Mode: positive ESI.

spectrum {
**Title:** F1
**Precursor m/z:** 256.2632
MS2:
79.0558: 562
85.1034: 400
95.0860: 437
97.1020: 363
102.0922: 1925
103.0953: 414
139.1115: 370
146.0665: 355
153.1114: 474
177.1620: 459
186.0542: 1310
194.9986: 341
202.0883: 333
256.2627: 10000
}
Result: The ion is C16H34NO+. A better scan would help confirm this. tR 8.3 min.

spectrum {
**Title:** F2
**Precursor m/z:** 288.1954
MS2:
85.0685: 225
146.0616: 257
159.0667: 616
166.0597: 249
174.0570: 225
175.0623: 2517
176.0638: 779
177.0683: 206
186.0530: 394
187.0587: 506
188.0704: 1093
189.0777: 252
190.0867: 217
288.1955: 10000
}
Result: The ion is C18H26NO2+. A better scan would help confirm this. tR 8.3 min.
Fragment ions: 159.0667 = C10H9NO+•; 175.0623 = C10H9NO2+•; 188.0704 = C11H10NO2+; 189.0777 = C11H11NO2+•; 190.0867 = C11H12NO2+ loss of C7H14; 288.1955 = C18H26NO2+ (precursor)

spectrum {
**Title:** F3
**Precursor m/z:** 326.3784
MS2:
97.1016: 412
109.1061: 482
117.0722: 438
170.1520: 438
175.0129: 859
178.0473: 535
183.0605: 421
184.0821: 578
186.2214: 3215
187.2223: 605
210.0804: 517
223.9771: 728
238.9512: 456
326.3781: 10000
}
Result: Tentative composition C22H48N+. A better scan would help confirm this. tR 8.4 min.

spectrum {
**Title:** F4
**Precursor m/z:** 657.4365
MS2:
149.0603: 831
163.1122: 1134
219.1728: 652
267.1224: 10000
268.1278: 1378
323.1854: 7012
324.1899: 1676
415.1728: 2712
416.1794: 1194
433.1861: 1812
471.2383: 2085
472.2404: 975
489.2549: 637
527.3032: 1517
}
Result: Tentative composition C39H61O8+. A better scan would help confirm this. tR 8.5 min.
Ranked candidates for C39H60O8 [M+H]+: 0.24 CC(C)(C)c1cc(CCC(=O)OCC(CO)(CO)COC(=O)CCc2cc(C(C)(C)C)c(O)c(C(C)(C)C)c2)cc(C(C)(C)C)c1O; 0.09 CC(C)(C)c1cc(CCC(=O)OCC(C)(COC(=O)CCc2cc(C(C)(C)C)c(O)c(C(C)(C)C)c2)C(O)O)cc(C(C)(C)C)c1O; 0.67 other
Fragment ions: 163.1122 = C11H15O+; 219.1728 = C15H23O+; 267.1224 = C14H19O5+; 323.1854 = C18H27O5+; 415.1728 = C23H27O7+; 433.1861 = C23H29O8+; 471.2383 = C27H35O7+

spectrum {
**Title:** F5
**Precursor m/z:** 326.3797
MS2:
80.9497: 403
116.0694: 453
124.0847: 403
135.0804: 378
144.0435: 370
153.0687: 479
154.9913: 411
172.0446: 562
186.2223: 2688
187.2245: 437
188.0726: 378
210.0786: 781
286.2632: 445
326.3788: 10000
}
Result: Unknown. tR 8.9 min.

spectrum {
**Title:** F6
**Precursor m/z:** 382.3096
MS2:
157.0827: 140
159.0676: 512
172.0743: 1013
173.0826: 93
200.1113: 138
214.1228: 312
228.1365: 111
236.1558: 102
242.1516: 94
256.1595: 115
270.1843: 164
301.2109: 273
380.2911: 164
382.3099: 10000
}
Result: Ion C26H40NO+, likely [M+H]+ of C26H39NO; structure open. Class: Quinolines and derivatives. tR 9.2 min.
Ranked candidates for C26H39NO [M+H]+: 0.14 2-[(E)-dodec-1-enyl]-1-pentylquinolin-4-one, CCCCCCCCCCC=Cc1cc(=O)c2ccccc2n1CCCCC; 0.13 1-propyl-2-[(E)-tetradec-1-enyl]quinolin-4-one, CCCCCCCCCCCCC=Cc1cc(=O)c2ccccc2n1CCC; 0.03 CCCCCC=CCCCCCCCCCc1cc(=O)c2ccccc2n1C (in silico); 0.70 other
Fragment ions: 159.0676 = C10H9NO+•; 172.0743 = C11H10NO+; 214.1228 = C14H16NO+; 236.1558 = C18H20+•; 270.1843 = C18H24NO+; 382.3099 = C26H40NO+ (precursor)

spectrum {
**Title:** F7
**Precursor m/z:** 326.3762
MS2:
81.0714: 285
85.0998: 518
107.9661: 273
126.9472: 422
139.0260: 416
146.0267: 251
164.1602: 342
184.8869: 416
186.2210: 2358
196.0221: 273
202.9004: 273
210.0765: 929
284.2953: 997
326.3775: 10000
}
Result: Tentatively Didecyl-dimethylammonium, CCCCCCCCCC[N+](C)(C)CCCCCCCCCC or a related isomer (C22H48N, [M]+). tR 9.3 min.

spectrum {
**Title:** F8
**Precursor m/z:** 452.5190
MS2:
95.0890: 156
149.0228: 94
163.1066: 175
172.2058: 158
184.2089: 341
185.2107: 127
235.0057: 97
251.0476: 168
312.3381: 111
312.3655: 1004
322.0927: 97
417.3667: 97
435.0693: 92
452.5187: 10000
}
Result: Tentative composition C31H66N+. tR 9.3 min.

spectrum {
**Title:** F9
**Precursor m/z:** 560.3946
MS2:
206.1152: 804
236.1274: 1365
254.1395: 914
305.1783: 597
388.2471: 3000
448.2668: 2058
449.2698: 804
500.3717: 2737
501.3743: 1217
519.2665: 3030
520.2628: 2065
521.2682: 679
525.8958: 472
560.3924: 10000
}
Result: Tentative composition C33H54NO6+. A better scan would help confirm this. tR 9.8 min.

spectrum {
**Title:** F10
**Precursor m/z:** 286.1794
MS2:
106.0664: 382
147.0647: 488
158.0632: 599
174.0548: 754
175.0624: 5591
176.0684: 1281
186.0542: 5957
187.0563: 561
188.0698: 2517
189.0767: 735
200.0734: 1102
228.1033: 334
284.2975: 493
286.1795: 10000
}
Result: Ion C18H24NO2+, likely [M+H]+ of C18H23NO2; structure open. A better scan would help confirm this. tR 9.8 min.
Ranked candidates for C18H23NO2 [M+H]+: 0.28 1-hydroxy-2-(non-1-en-1-yl)quinolin-4-one, CCCCCCCC=Cc1cc(=O)c2ccccc2n1O; 0.10 CCCCCCCC=Cc1[nH]c2ccccc2c(=O)c1O (in silico); 0.62 other
Fragment ions: 174.0548 = C10H8NO2+; 175.0624 = C10H9NO2+•; 186.0542 = C11H8NO2+; 188.0698 = C11H10NO2+ loss of C7H14; 286.1795 = C18H24NO2+ (precursor)

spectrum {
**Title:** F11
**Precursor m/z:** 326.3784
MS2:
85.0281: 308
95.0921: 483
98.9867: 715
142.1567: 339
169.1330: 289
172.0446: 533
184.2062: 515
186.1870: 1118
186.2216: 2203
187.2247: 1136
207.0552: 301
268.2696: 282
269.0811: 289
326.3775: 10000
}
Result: Tentatively Didecyl-dimethylammonium, CCCCCCCCCC[N+](C)(C)CCCCCCCCCC or a related isomer (C22H48N, [M]+). tR 9.8 min.

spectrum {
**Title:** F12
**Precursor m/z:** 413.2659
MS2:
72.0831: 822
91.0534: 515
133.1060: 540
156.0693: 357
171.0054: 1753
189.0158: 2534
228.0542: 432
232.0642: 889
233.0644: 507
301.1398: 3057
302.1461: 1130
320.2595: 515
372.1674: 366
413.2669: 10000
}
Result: Tentatively Diisooctyl phthalate, CC(C)CCCCCOC(=O)c1ccccc1C(=O)OCCCCCC(C)C or a related isomer (C24H38O4, [M+Na]+). Class: Benzene and substituted derivatives. tR 9.9 min.
Ranked candidates for C24H38O4 [M+Na]+: 0.33 Diisooctyl phthalate, CC(C)CCCCCOC(=O)c1ccccc1C(=O)OCCCCCC(C)C; 0.14 Dioctyl Phthalate, CCCCCCCCOC(=O)c1ccccc1C(=O)OCCCCCCCC; 0.53 other
Fragment ions: 91.0534 = C7H7+; 189.0158 = C8H6NaO4+; 301.1398 = C16H22NaO4+; 413.2669 = C24H38NaO4+ (precursor)

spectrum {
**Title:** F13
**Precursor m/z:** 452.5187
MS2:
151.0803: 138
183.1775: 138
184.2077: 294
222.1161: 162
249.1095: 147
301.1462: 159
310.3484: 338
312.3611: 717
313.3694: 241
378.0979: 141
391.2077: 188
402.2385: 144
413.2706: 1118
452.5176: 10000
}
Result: Tentative composition C31H66N+. tR 9.9 min.

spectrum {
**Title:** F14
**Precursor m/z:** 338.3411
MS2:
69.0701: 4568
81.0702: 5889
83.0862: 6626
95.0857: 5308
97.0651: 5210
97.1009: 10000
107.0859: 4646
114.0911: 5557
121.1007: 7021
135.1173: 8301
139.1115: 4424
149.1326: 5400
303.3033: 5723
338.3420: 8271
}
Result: Ion C22H44NO+, likely [M+H]+ of C22H43NO; structure open. tR 9.9 min.
Fragment ions: 69.0701 = C5H9+; 81.0702 = C6H9+; 83.0862 = C6H11+; 95.0857 = C7H11+; 97.0651 = C6H9O+; 97.1009 = C7H13+; 107.0859 = C8H11+; 114.0911 = C6H12NO+; 121.1007 = C9H13+; 135.1173 = C10H15+; 139.1115 = C9H15O+; 149.1326 = C11H17+; 303.3033 = C22H39+ loss of H2O + NH3; 338.3420 = C22H44NO+ (precursor)

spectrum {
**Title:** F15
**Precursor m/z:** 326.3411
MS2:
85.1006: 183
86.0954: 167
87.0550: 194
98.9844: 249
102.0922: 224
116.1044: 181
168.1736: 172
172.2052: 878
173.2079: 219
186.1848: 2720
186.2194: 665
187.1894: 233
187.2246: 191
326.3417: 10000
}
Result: Tentative composition C21H44NO+. A better scan would help confirm this. tR 10.0 min.
Fragment ions: 85.1006 = C6H13+; 86.0954 = C5H12N+; 168.1736 = C11H22N+; 172.2052 = C11H26N+; 186.1848 = C11H24NO+; 326.3417 = C21H44NO+ (precursor)

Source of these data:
Organism: Pseudomonas aeruginosa
Acquired on: impact
Sample: strain: PAO1; setting: static 24-well plate, 37 C; medium: LB; time: 72 h
Data set: Artificial Sputum Medium Formulation Impacts Psuedomonas aeruginosa Chemotype
